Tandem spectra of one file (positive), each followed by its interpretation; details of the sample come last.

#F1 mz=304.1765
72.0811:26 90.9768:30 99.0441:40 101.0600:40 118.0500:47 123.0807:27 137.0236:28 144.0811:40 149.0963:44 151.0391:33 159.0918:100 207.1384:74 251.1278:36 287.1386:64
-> Low-mass fragments fit 159.0918 C10H11N2+, 123.0807 C8H11O+, 118.0500 C4H8NO3+, 101.0600 C5H9O2+, 99.0441 C5H7O2+, 72.0811 C4H10N+. No formula scored well. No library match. tR 2.4 min.

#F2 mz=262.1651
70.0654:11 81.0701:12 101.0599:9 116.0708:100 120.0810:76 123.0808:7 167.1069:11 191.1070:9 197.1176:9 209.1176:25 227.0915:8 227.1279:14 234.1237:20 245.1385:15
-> Best ion formula, uncertain: C12H24NO5+. Estimated probability 0.59. tR 2.3 min.
Peak assignments: 70.0654 C4H8N+ | 81.0701 C6H9+ | 101.0599 C5H9O2+ | 116.0708 C5H10NO2+ | 120.0810 C8H10N+ | 123.0808 C8H11O+ | 167.1069 C10H15O2+ | 191.1070 C12H15O2+ | 197.1176 C11H17O3+ | 209.1176 C12H17O3+ | 227.1279 C12H19O4+ | 245.1385 C12H21O5+

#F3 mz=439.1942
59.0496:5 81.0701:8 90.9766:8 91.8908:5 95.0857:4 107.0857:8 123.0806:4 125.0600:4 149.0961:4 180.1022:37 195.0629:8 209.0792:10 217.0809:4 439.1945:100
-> Best ion formula, uncertain: C20H32NaO9+. This ion alone may not settle the call. Estimated probability 0.68. tR 3.7 min.
Peak assignments: 59.0496 C3H7O+ | 81.0701 C6H9+ | 95.0857 C7H11+ | 107.0857 C8H11+ | 123.0806 C8H11O+ | 125.0600 C7H9O2+ | 149.0961 C10H13O+ | 195.0629 C8H12NaO4+ | 209.0792 C9H14NaO4+ | 439.1945 precursor

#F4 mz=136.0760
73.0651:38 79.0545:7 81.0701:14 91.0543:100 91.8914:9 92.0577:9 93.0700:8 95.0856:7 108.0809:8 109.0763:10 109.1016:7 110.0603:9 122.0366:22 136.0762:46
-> Best ion formula, uncertain: C8H10NO+. Estimated probability 0.87. tR 2.0 min.
Peak assignments: 79.0545 C6H7+ | 81.0701 C6H9+ | 91.0543 C7H7+ | 93.0700 C7H9+ | 108.0809 C7H10N+ | 110.0603 C6H8NO+ | 136.0762 precursor

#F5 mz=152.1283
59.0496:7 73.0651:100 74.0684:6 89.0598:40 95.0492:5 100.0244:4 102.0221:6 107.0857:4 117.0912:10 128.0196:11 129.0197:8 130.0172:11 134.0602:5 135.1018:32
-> Tentatively 2-(2-Ethoxyethoxy)ethanol, CCOCCOCCO (C6H14O3, [M+NH4]+). Class: Organooxygen compounds. Estimated probability 0.70. tR 0.9 min.
Peak assignments: 59.0496 C3H7O+ | 73.0651 C4H9O+ | 89.0598 C4H9O2+ | 117.0912 C6H13O2+ | 135.1018 C6H15O3+
Candidates for C6H14O3 [M+NH4]+, with the chance of each: 2-(2-Ethoxyethoxy)ethanol, CCOCCOCCO (70%) | none of these (30%)

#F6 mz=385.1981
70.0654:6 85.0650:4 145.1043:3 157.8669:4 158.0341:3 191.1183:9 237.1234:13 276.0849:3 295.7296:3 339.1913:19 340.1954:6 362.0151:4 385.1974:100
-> Low-mass fragments fit 85.0650 C5H9O+, 70.0654 C4H8N+. Candidate ion formulas, none certain: C18H29N2O7+ (53% of fragment height). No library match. tR 1.3 min.

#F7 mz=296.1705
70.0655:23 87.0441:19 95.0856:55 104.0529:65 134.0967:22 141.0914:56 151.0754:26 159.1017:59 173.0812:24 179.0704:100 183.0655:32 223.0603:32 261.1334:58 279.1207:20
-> Precursor loses H2O + NH3 to 261.1334. Low-mass fragments fit 159.1017 C8H15O3+, 95.0856 C7H11+, 87.0441 C4H7O2+, 70.0655 C4H8N+. No formula scored well. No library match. tR 2.4 min.

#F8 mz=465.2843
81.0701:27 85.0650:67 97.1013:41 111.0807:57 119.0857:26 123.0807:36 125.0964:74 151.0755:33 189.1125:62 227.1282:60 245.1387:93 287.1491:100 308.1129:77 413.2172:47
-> Ion formula C26H41O7+; adduct and structure open. This scan alone may not settle the call. Estimated probability 0.93. tR 3.5 min.
Peak assignments: 81.0701 C6H9+ | 85.0650 C5H9O+ | 97.1013 C7H13+ | 111.0807 C7H11O+ | 119.0857 C9H11+ | 123.0807 C8H11O+ | 125.0964 C8H13O+ | 151.0755 C9H11O2+ | 189.1125 C9H17O4+ | 227.1282 C12H19O4+ | 245.1387 C12H21O5+ | 287.1491 C14H23O6+

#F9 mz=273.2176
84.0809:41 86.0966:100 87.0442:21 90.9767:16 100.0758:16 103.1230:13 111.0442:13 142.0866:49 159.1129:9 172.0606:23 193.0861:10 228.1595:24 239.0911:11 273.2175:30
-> C14H29N2O3+; most likely C14H28N2O3 as [M+H]+. No structure assigned. Estimated probability 0.86. tR 1.3 min.
Peak assignments: 84.0809 C5H10N+ | 86.0966 C5H12N+ | 87.0442 C4H7O2+ | 100.0758 C5H10NO+ | 103.1230 C5H15N2+ | 111.0442 C6H7O2+ | 142.0866 C7H12NO2+ | 159.1129 C7H15N2O2+ | 228.1595 C12H22NO3+ | 273.2175 precursor
Candidates for C14H28N2O3 [M+H]+, with the chance of each: NCCCCCNC(=O)CCCCCCCC(=O)O (in silico) (20%) | none of these (80%)

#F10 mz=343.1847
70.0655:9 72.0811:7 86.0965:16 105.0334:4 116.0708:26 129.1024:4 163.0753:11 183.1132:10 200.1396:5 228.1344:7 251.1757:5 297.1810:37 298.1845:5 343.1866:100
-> Best ion formula, uncertain: C16H27N2O6+. Estimated probability 0.78. tR 0.7 min.
Peak assignments: 70.0655 C4H8N+ | 72.0811 C4H10N+ | 86.0965 C5H12N+ | 105.0334 C7H5O+ | 116.0708 C5H10NO2+ | 129.1024 C6H13N2O+ | 163.0753 C10H11O2+ | 183.1132 C9H15N2O2+ | 251.1757 C14H23N2O2+ | 297.1810 C15H25N2O4+ | 343.1866 precursor

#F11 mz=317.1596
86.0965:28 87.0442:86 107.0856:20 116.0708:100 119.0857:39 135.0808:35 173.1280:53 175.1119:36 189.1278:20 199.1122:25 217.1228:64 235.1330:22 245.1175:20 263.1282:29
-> Precursor loses 3 H2O to 263.1282. Low-mass fragments fit 135.0808 C9H11O+, 119.0857 C9H11+, 116.0708 C5H10NO2+, 107.0856 C8H11+, 87.0442 C4H7O2+, 86.0965 C5H12N+. No formula scored well. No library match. tR 1.8 min.

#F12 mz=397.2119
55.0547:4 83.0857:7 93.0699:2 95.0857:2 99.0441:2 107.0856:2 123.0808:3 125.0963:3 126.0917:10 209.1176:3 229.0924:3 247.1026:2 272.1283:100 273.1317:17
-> Best ion formula, uncertain: C23H29N2O4+. Estimated probability 0.67. tR 3.1 min.
Peak assignments: 55.0547 C4H7+ | 83.0857 C6H11+ | 126.0917 C7H12NO+ | 272.1283 C16H18NO3+

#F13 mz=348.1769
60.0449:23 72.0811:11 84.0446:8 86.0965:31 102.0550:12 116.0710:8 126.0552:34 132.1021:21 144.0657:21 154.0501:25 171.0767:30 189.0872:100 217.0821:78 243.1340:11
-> [M+H]+ of C14H25N3O7; a weak lead is Ser-Glu-Ile, CCC(C)C(NC(=O)C(CCC(=O)O)NC(=O)C(N)CO)C(=O)O or something close to it. Class: Carboxylic acids and derivatives. Estimated probability 0.52. tR 1.0 min.
Peak assignments: 60.0449 C2H6NO+ | 72.0811 C4H10N+ | 84.0446 C4H6NO+ | 86.0965 C5H12N+ | 102.0550 C4H8NO2+ | 116.0710 C5H10NO2+ | 126.0552 C6H8NO2+ | 132.1021 C6H14NO2+ | 144.0657 C6H10NO3+ | 154.0501 C7H8NO3+ | 171.0767 C7H11N2O3+ | 189.0872 C7H13N2O4+ | 217.0821 C8H13N2O5+ | 243.1340 C11H19N2O4+
Candidates for C14H25N3O7 [M+H]+, with the chance of each: Ser-Glu-Leu, CC(C)CC(NC(=O)C(CCC(=O)O)NC(=O)C(N)CO)C(=O)O (24%) | Ser-Glu-Ile, CCC(C)C(NC(=O)C(CCC(=O)O)NC(=O)C(N)CO)C(=O)O (7%) | none of these (69%)

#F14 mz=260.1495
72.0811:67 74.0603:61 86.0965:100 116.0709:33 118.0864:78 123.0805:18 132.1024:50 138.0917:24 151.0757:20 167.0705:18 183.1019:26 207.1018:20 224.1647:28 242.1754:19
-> C12H22NO5+; most likely C12H21NO5 as [M+H]+. No structure assigned. Class: Carboxylic acids and derivatives. Estimated probability 0.82. tR 1.1 min.
Peak assignments: 72.0811 C4H10N+ | 74.0603 C3H8NO+ | 86.0965 C5H12N+ | 116.0709 C5H10NO2+ | 118.0864 C5H12NO2+ | 123.0805 C8H11O+ | 132.1024 C6H14NO2+ | 138.0917 C8H12NO+ | 151.0757 C9H11O2+ | 167.0705 C9H11O3+ | 183.1019 C10H15O3+ | 207.1018 C12H15O3+

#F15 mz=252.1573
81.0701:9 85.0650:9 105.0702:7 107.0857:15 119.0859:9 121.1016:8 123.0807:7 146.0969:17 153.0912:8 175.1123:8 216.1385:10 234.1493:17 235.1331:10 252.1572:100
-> C12H23NNaO3+; most likely C12H23NO3 as [M+Na]+. No structure assigned. This ion alone may not settle the call. Estimated probability 0.86. tR 3.6 min.
Peak assignments: 81.0701 C6H9+ | 85.0650 C5H9O+ | 105.0702 C8H9+ | 107.0857 C8H11+ | 119.0859 C9H11+ | 121.1016 C9H13+ | 123.0807 C8H11O+ | 146.0969 C10H12N+ | 153.0912 C9H13O2+ | 175.1123 C12H15O+ | 252.1572 precursor

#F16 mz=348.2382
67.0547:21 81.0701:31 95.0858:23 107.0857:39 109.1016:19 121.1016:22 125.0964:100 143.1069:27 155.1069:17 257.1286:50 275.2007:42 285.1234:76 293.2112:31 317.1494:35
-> Best ion formula, uncertain: C17H34NO6+. Estimated probability 0.57. tR 3.7 min.
Peak assignments: 67.0547 C5H7+ | 81.0701 C6H9+ | 95.0858 C7H11+ | 107.0857 C8H11+ | 109.1016 C8H13+ | 121.1016 C9H13+ | 125.0964 C8H13O+ | 143.1069 C8H15O2+ | 155.1069 C9H15O2+

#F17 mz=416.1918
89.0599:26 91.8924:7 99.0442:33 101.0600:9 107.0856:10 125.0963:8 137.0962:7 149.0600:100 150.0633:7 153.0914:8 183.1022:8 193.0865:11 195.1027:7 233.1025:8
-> C19H30NO9+; most likely C19H26O9 as [M+NH4]+. No structure assigned. Class: Benzene and substituted derivatives. Estimated probability 0.90. tR 3.8 min.
Peak assignments: 89.0599 C4H9O2+ | 99.0442 C5H7O2+ | 101.0600 C5H9O2+ | 107.0856 C8H11+ | 125.0963 C8H13O+ | 137.0962 C9H13O+ | 149.0600 C9H9O2+ | 153.0914 C9H13O2+ | 183.1022 C10H15O3+ | 193.0865 C11H13O3+ | 195.1027 C11H15O3+ | 233.1025 C10H17O6+
Candidates for C19H26O9 [M+NH4]+, with the chance of each: O=C(CCC(=O)OCCOCCOC(=O)c1ccccc1)OCCOCCO (in silico) (11%) | none of these (89%)

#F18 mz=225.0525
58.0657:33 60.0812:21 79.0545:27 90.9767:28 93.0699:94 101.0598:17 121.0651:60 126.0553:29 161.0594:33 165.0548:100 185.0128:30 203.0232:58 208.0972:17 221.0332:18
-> Ion formula C9H14KO4+; adduct and structure open. This ion alone may not settle the call. tR 0.9 min.

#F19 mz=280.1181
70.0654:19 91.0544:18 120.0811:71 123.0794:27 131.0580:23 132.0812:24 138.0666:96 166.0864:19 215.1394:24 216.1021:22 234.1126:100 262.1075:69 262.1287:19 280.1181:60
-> Best ion formula, uncertain: C14H18NO5+. Estimated probability 0.56. tR 0.6 min.
Peak assignments: 70.0654 C4H8N+ | 91.0544 C7H7+ | 120.0811 C8H10N+ | 132.0812 C9H10N+ | 166.0864 C9H12NO2+ | 216.1021 C13H14NO2+ | 234.1126 C13H16NO3+ | 262.1075 C14H16NO4+ | 280.1181 precursor

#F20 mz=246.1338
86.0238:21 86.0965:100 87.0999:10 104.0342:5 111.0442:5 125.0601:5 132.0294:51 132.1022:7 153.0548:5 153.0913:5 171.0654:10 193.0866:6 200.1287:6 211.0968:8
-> C11H20NO5+; most likely C11H19NO5 as [M+H]+. No structure assigned. This scan alone may not settle the call. Estimated probability 0.91. tR 2.1 min.
Peak assignments: 86.0238 C3H4NO2+ | 86.0965 C5H12N+ | 104.0342 C3H6NO3+ | 111.0442 C6H7O2+ | 125.0601 C7H9O2+ | 132.0294 C4H6NO4+ | 132.1022 C6H14NO2+ | 153.0548 C8H9O3+ | 153.0913 C9H13O2+ | 171.0654 C8H11O4+ | 193.0866 C11H13O3+ | 200.1287 C10H18NO3+ | 211.0968 C11H15O4+
Candidates for C11H19NO5 [M+H]+, with the chance of each: CCCCCC(=O)CC(NCC(=O)O)C(=O)O (in silico) (18%) | none of these (82%)

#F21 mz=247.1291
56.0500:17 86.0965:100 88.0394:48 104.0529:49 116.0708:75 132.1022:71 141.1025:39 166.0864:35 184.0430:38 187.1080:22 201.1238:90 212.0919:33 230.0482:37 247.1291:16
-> [M+H]+ of C10H18N2O5; a weak lead is Asp-Ile, CCC(C)C(NC(=O)C(N)CC(=O)O)C(=O)O or something close to it. Class: Carboxylic acids and derivatives. Estimated probability 0.62. tR 0.6 min.
Peak assignments: 56.0500 C3H6N+ | 86.0965 C5H12N+ | 88.0394 C3H6NO2+ | 116.0708 C5H10NO2+ | 132.1022 C6H14NO2+ | 141.1025 C7H13N2O+ | 166.0864 C9H12NO2+ | 187.1080 C8H15N2O3+ | 201.1238 C9H17N2O3+ | 212.0919 C10H14NO4+ | 247.1291 precursor
Candidates for C10H18N2O5 [M+H]+, with the chance of each: Asp-Ile, CCC(C)C(NC(=O)C(N)CC(=O)O)C(=O)O (62%) | aspartylleucine, CC(C)CC(NC(=O)C(N)CC(=O)O)C(=O)O (11%) | none of these (27%)

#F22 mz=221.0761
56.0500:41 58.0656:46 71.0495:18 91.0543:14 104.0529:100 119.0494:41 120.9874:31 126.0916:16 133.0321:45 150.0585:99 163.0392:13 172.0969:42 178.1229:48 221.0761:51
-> Low-mass fragments fit 91.0543 C7H7+, 58.0656 C3H8N+, 56.0500 C3H6N+. No formula scored well. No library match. tR 2.7 min.

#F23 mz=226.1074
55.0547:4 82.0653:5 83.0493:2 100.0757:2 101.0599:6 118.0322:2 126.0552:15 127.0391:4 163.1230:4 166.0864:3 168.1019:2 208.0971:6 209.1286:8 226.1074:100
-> C11H16NO4+; most likely C11H15NO4 as [M+H]+. No structure assigned. Estimated probability 0.84. tR 0.8 min.
Peak assignments: 55.0547 C4H7+ | 82.0653 C5H8N+ | 83.0493 C5H7O+ | 100.0757 C5H10NO+ | 101.0599 C5H9O2+ | 126.0552 C6H8NO2+ | 127.0391 C6H7O3+ | 166.0864 C9H12NO2+ | 168.1019 C9H14NO2+ | 208.0971 C11H14NO3+ | 226.1074 precursor

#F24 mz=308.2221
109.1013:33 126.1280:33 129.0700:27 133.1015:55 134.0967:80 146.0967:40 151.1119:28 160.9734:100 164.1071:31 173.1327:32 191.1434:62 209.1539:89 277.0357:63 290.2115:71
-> Ion formula C18H30NO3+; adduct and structure open. Estimated probability 0.98. tR 4.0 min.
Peak assignments: 109.1013 C8H13+ | 126.1280 C8H16N+ | 129.0700 C10H9+ | 133.1015 C10H13+ | 134.0967 C9H12N+ | 146.0967 C10H12N+ | 151.1119 C10H15O+ | 164.1071 C10H14NO+ | 173.1327 C13H17+ | 191.1434 C13H19O+ | 209.1539 C13H21O2+ | 290.2115 C18H28NO2+

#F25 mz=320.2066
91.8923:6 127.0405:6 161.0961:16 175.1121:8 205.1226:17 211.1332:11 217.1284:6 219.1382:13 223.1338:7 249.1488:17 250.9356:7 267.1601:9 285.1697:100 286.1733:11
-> C15H30NO6+; most likely C15H26O6 as [M+NH4]+. No structure assigned. Estimated probability 0.84. tR 1.4 min.
Peak assignments: 161.0961 C11H13O+ | 175.1121 C12H15O+ | 205.1226 C13H17O2+ | 211.1332 C12H19O3+ | 219.1382 C14H19O2+ | 223.1338 C13H19O3+ | 249.1488 C15H21O3+ | 267.1601 C15H23O4+ | 285.1697 C15H25O5+

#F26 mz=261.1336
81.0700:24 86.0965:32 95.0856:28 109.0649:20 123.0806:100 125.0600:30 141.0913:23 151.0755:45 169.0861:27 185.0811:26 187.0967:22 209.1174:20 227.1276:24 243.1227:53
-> Precursor loses H2O to 243.1227, C6H12O6 to 81.0700. Low-mass fragments fit 141.0913 C8H13O2+, 125.0600 C7H9O2+, 123.0806 C8H11O+, 109.0649 C7H9O+, 95.0856 C7H11+, 86.0965 C5H12N+, 81.0700 C6H9+. No formula scored well. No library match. tR 2.5 min.

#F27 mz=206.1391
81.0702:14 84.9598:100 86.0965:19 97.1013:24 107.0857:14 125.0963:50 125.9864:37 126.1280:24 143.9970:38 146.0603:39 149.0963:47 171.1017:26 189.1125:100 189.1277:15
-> Ion formula C9H20NO4+; adduct and structure open. Much of the strong signal is not assigned to this ion. tR 3.1 min.

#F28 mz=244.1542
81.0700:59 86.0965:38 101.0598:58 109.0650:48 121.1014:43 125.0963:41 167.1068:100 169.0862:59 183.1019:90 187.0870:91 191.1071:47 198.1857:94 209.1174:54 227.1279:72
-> Ion formula C12H22NO4+; adduct and structure open. This scan alone may not settle the call. Estimated probability 0.90. tR 3.0 min.
Peak assignments: 81.0700 C6H9+ | 101.0598 C5H9O2+ | 109.0650 C7H9O+ | 121.1014 C9H13+ | 125.0963 C8H13O+ | 167.1068 C10H15O2+ | 169.0862 C9H13O3+ | 183.1019 C10H15O3+ | 191.1071 C12H15O2+ | 209.1174 C12H17O3+ | 227.1279 C12H19O4+

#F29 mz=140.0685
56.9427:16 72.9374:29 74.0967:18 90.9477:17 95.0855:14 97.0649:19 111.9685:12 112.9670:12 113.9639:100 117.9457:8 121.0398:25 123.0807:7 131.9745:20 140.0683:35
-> No formula scored well. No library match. tR 3.1 min.

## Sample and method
Source: Homo sapiens
Mass spectrometer: Q Exactive
Study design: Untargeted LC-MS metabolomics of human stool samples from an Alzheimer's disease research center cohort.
This injection: material: stool
Study: U19 Stanford ADRC Samples
Tags: metabolomics, stool samples
